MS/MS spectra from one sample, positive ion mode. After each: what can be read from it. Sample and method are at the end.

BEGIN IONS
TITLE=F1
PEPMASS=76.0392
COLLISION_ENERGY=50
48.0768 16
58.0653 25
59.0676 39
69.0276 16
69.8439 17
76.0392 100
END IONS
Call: Tentative composition C2H6NO2+. It comes off at 10.0 min.

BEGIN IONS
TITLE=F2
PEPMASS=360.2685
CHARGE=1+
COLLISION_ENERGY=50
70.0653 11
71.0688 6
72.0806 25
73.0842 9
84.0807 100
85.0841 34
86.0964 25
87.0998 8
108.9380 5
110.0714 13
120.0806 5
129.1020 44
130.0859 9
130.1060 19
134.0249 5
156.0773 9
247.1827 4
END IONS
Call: C17H35N4O4+; most likely C17H34N4O4 as [M+H]+. No structure assigned. The selected precursor is its M+1 isotope peak. It comes off at 10.1 min.

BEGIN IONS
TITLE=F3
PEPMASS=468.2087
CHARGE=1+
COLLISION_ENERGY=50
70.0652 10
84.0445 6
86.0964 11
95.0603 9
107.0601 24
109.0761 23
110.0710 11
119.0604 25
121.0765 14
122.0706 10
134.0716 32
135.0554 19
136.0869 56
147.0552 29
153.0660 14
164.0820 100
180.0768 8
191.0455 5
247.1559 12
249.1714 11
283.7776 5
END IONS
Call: Candidate ion formulas, none certain: C20H30N5O8+ (score 0.48, explains 92%). By mass alone: 153.0660 C7H9N2O2+, 136.0869 C7H10N3+, 134.0716 C7H8N3+, 119.0604 C7H7N2+, 110.0710 C5H8N3+, 109.0761 C6H9N2+, 107.0601 C6H7N2+, 95.0603 C5H7N2+, 86.0964 C5H12N+, 84.0445 C4H6NO+, 70.0652 C4H8N+. It comes off at 10.0 min.

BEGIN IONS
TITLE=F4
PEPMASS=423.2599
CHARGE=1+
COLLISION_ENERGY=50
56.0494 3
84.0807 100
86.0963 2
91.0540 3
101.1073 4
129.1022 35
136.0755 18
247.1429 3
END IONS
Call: C21H35N4O5+; most likely C21H34N4O5 as [M+H]+. No structure assigned. Class: Polypeptides. It comes off at 10.0 min.
Fragment ions: m/z 136.0755 C8H10NO+; m/z 129.1022 C6H13N2O+; m/z 84.0807 C5H10N+
Candidates for C21H34N4O5 [M+H]+, with the chance of each: 0.30 Lys-Tyr-Leu, CC(C)CC(NC(=O)C(Cc1ccc(O)cc1)NC(=O)C(N)CCCCN)C(=O)O; 0.14 Lys-Tyr-Ile, CCC(C)C(NC(=O)C(Cc1ccc(O)cc1)NC(=O)C(N)CCCCN)C(=O)O; 0.56 none of these

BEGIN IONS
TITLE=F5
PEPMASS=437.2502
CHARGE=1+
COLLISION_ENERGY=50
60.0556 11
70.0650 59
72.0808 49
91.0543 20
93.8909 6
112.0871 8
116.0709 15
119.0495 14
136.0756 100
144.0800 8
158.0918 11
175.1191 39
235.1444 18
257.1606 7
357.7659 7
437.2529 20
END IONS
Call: [M+H]+ of C20H32N6O5; a weak lead is Tyr-Val-Arg, CC(C)C(NC(=O)C(N)Cc1ccc(O)cc1)C(=O)NC(CCCN=C(N)N)C(=O)O or something close to it. Class: Polypeptides. It comes off at 9.9 min.
Fragment ions: m/z 437.2529 precursor; m/z 257.1606 C11H21N4O3+; m/z 235.1444 C13H19N2O2+; m/z 175.1191 C6H15N4O2+; m/z 158.0918 C6H12N3O2+; m/z 144.0800 C10H10N+; m/z 136.0756 C8H10NO+; m/z 119.0495 C8H7O+; m/z 116.0709 C5H10NO2+; m/z 112.0871 C5H10N3+; m/z 91.0543 C7H7+; m/z 72.0808 C4H10N+; m/z 70.0650 C4H8N+
Candidates for C20H32N6O5 [M+H]+, with the chance of each: 0.24 Tyr-Val-Arg, CC(C)C(NC(=O)C(N)Cc1ccc(O)cc1)C(=O)NC(CCCN=C(N)N)C(=O)O; 0.76 none of these

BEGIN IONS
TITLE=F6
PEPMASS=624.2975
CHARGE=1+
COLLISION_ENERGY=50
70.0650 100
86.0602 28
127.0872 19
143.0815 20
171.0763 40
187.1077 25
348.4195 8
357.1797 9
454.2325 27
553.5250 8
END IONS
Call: C27H42N7O10+; most likely C27H41N7O10 as [M+H]+. No structure assigned. It comes off at 10.1 min.
Fragment ions: m/z 454.2325 C25H32N3O5+; m/z 187.1077 C8H15N2O3+; m/z 171.0763 C7H11N2O3+; m/z 143.0815 C6H11N2O2+; m/z 127.0872 C6H11N2O+; m/z 86.0602 C4H8NO+; m/z 70.0650 C4H8N+

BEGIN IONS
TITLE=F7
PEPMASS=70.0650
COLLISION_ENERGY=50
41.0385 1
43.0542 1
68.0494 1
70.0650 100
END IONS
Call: The ion is C4H8N+. It comes off at 10.0 min.
Fragment ions: m/z 70.0650 precursor; m/z 43.0542 C3H7+ (HCN lost); m/z 41.0385 C3H5+ (CH3N lost)

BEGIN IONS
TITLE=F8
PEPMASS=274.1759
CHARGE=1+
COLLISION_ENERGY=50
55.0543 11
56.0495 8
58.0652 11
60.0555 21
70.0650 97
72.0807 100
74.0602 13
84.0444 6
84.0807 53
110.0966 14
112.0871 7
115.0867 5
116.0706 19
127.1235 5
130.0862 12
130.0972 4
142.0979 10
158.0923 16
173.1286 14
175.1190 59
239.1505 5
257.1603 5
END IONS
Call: Tentative composition C12H24N3O4+. The spectrum may be mixed. It comes off at 10.0 min.
Fragment ions: m/z 173.1286 C8H17N2O2+; m/z 158.0923 C6H12N3O2+; m/z 142.0979 C6H12N3O+; m/z 130.0972 C5H12N3O+; m/z 130.0862 C6H12NO2+; m/z 127.1235 C7H15N2+; m/z 116.0706 C5H10NO2+; m/z 115.0867 C5H11N2O+; m/z 112.0871 C5H10N3+; m/z 110.0966 C7H12N+; m/z 84.0807 C5H10N+; m/z 84.0444 C4H6NO+; m/z 74.0602 C3H8NO+; m/z 72.0807 C4H10N+; m/z 70.0650 C4H8N+; m/z 58.0652 C3H8N+; m/z 56.0495 C3H6N+; m/z 55.0543 C4H7+

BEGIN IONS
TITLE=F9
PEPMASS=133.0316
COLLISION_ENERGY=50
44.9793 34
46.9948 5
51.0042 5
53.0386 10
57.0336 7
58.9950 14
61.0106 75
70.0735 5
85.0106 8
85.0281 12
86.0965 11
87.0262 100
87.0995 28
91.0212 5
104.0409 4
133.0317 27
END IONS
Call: Mass differences fit CH2O2 to 87.0262, CH4S to 85.0281. By mass alone: 85.0281 C4H5O2+, 57.0336 C3H5O+, 53.0386 C4H5+. It comes off at 10.0 min.

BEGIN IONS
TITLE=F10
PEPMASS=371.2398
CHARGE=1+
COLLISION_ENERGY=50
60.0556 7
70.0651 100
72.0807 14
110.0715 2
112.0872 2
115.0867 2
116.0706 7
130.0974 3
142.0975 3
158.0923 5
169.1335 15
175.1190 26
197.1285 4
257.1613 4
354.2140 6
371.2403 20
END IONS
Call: [M+H]+ of C16H30N6O4; a weak lead is prolylvalylarginine, CC(C)C(NC(=O)C1CCCN1)C(=O)NC(CCCN=C(N)N)C(=O)O or something close to it. Class: Polypeptides. It comes off at 9.9 min.
Fragment ions: m/z 371.2403 precursor; m/z 354.2140 C16H28N5O4+ (NH3 lost); m/z 197.1285 C10H17N2O2+; m/z 175.1190 C6H15N4O2+; m/z 169.1335 C9H17N2O+; m/z 158.0923 C6H12N3O2+; m/z 116.0706 C5H10NO2+; m/z 72.0807 C4H10N+; m/z 70.0651 C4H8N+
Candidates for C16H30N6O4 [M+H]+, with the chance of each: 0.66 prolylvalylarginine, CC(C)C(NC(=O)C1CCCN1)C(=O)NC(CCCN=C(N)N)C(=O)O; 0.34 none of these

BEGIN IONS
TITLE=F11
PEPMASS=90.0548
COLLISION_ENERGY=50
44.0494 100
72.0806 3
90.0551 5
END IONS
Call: The ion is C3H8NO2+. Class: Carboxylic acids and derivatives. Possibly formed in the source. It comes off at 10.0 min.
Fragment ions: m/z 90.0551 precursor; m/z 44.0494 C2H6N+ (CH2O2 lost)

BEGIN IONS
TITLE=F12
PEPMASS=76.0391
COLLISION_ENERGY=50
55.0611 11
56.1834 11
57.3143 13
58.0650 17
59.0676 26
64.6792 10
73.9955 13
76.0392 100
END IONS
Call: Tentative composition C2H6NO2+. It comes off at 10.0 min.

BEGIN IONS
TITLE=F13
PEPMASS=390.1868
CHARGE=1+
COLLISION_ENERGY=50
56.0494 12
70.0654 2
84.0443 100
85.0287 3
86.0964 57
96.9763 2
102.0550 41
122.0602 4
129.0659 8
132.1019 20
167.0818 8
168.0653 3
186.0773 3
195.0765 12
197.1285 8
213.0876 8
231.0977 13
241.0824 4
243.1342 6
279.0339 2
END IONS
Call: [M+H]+ of C16H27N3O8; a weak lead is Glu-Glu-Leu, CC(C)CC(NC(=O)C(CCC(=O)O)NC(=O)C(N)CCC(=O)O)C(=O)O or something close to it. Class: Polypeptides. It comes off at 10.0 min.
Fragment ions: m/z 243.1342 C11H19N2O4+; m/z 241.0824 C10H13N2O5+; m/z 231.0977 C9H15N2O5+; m/z 213.0876 C9H13N2O4+; m/z 197.1285 C10H17N2O2+; m/z 195.0765 C9H11N2O3+; m/z 167.0818 C8H11N2O2+; m/z 132.1019 C6H14NO2+; m/z 129.0659 C5H9N2O2+; m/z 102.0550 C4H8NO2+; m/z 86.0964 C5H12N+; m/z 84.0443 C4H6NO+; m/z 56.0494 C3H6N+
Candidates for C16H27N3O8 [M+H]+, with the chance of each: 0.30 Glu-Glu-Leu, CC(C)CC(NC(=O)C(CCC(=O)O)NC(=O)C(N)CCC(=O)O)C(=O)O; 0.05 Glu-Glu-Ile, CCC(C)C(NC(=O)C(CCC(=O)O)NC(=O)C(N)CCC(=O)O)C(=O)O; 0.65 none of these

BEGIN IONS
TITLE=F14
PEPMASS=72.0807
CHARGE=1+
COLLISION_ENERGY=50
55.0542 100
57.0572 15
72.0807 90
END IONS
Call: The ion is C4H10N+. Possibly formed in the source. It comes off at 10.0 min.
Fragment ions: m/z 72.0807 precursor; m/z 55.0542 C4H7+ (NH3 lost)

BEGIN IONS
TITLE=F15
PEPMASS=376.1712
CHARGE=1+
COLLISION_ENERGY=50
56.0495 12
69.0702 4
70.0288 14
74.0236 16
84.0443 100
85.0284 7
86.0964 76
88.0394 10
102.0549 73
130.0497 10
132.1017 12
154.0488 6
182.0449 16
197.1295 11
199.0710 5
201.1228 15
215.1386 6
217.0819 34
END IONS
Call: [M+H]+ of C15H25N3O8; a weak lead is Leu-Glu-Asp, CC(C)CC(N)C(=O)NC(CCC(=O)O)C(=O)NC(CC(=O)O)C(=O)O or something close to it. Class: Polypeptides. It comes off at 9.9 min.
Fragment ions: m/z 217.0819 C8H13N2O5+; m/z 215.1386 C10H19N2O3+; m/z 201.1228 C9H17N2O3+; m/z 199.0710 C8H11N2O4+; m/z 182.0449 C8H8NO4+; m/z 132.1017 C6H14NO2+; m/z 130.0497 C5H8NO3+; m/z 102.0549 C4H8NO2+; m/z 88.0394 C3H6NO2+; m/z 86.0964 C5H12N+; m/z 85.0284 C4H5O2+; m/z 84.0443 C4H6NO+; m/z 74.0236 C2H4NO2+; m/z 70.0288 C3H4NO+; m/z 69.0702 C5H9+; m/z 56.0495 C3H6N+

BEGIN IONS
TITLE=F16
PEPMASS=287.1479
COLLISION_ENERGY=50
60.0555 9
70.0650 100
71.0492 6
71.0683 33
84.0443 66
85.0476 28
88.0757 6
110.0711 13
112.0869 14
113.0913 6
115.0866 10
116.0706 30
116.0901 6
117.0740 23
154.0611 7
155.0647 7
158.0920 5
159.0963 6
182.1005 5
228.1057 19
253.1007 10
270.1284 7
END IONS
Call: By mass alone: 158.0920 C6H12N3O2+, 154.0611 C6H8N3O2+, 116.0706 C5H10NO2+, 115.0866 C5H11N2O+, 112.0869 C5H10N3+, 110.0711 C5H8N3+, 88.0757 C4H10NO+, 84.0443 C4H6NO+, 71.0492 C4H7O+, 70.0650 C4H8N+. The spectrum may be mixed. It comes off at 9.9 min.

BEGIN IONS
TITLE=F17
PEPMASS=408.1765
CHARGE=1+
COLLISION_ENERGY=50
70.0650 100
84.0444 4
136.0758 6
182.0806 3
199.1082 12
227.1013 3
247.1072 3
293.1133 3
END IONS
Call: [M+H]+ of C19H25N3O7; probably Pro-Glu-Tyr, O=C(O)CCC(NC(=O)C1CCCN1)C(=O)NC(Cc1ccc(O)cc1)C(=O)O or a near isomer. It comes off at 10.0 min.
Fragment ions: m/z 199.1082 C9H15N2O3+; m/z 136.0758 C8H10NO+; m/z 84.0444 C4H6NO+; m/z 70.0650 C4H8N+
Candidates for C19H25N3O7 [M+H]+, with the chance of each: 0.74 Pro-Glu-Tyr, O=C(O)CCC(NC(=O)C1CCCN1)C(=O)NC(Cc1ccc(O)cc1)C(=O)O; 0.26 none of these

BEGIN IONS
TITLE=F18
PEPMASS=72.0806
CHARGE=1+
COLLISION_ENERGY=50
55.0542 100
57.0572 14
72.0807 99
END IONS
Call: The ion is C4H10N+. Possibly formed in the source. It comes off at 10.1 min.
Fragment ions: m/z 72.0807 precursor; m/z 55.0542 C4H7+ (NH3 lost)

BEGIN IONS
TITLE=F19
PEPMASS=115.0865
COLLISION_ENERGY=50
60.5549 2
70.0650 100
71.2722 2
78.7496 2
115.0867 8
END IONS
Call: The ion is C5H11N2O+. Class: Carboxylic acids and derivatives. A better scan would help confirm this. It comes off at 10.0 min.
Fragment ions: m/z 115.0867 precursor; m/z 70.0650 C4H8N+ (CH3NO lost)
Candidates, with the chance of each: 0.26 3-aminopiperidin-2-one, NC1CCCNC1=O as [M+H]+; 0.14 Ornithine, NCCCC(N)C(=O)O as [M+H-H2O]+; 0.04 prolinamide, NC(=O)C1CCCN1 as [M+H]+; 0.56 none of these

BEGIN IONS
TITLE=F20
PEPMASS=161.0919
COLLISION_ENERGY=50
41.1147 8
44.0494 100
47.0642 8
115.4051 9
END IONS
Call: C6H13N2O3+; most likely C6H12N2O3 as [M+H]+. No structure assigned. A better scan would help confirm this. It comes off at 10.0 min.
Fragment ions: m/z 44.0494 C2H6N+
Candidates for C6H12N2O3 [M+H]+, with the chance of each: 0.31 Daminozide, CN(C)NC(=O)CCC(=O)O; 0.69 none of these

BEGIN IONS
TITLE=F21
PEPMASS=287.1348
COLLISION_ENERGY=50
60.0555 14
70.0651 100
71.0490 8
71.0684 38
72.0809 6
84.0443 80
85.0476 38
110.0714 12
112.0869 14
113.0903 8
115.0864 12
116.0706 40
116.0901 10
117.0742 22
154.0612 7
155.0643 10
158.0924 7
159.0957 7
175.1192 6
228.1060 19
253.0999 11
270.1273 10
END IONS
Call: By mass alone: 158.0924 C6H12N3O2+, 154.0612 C6H8N3O2+, 116.0706 C5H10NO2+, 115.0864 C5H11N2O+, 112.0869 C5H10N3+, 110.0714 C5H8N3+, 84.0443 C4H6NO+, 72.0809 C4H10N+, 71.0490 C4H7O+, 70.0651 C4H8N+. The spectrum may be mixed. It comes off at 10.0 min.

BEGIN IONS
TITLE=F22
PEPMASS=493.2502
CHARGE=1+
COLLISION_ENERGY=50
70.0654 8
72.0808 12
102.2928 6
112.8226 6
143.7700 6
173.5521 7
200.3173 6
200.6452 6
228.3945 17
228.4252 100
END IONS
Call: The ion is C20H37N4O10+. This ion alone may not settle the call. Much of the strong signal is not assigned to this ion. It comes off at 10.0 min.

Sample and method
Source: Escherichia coli
Acquired on: Thermo Orbitrap Exploris 240
This injection: time: 4 h; material: culture supernatant; dose: 4x MIC; strain: clinical isolate
Dataset: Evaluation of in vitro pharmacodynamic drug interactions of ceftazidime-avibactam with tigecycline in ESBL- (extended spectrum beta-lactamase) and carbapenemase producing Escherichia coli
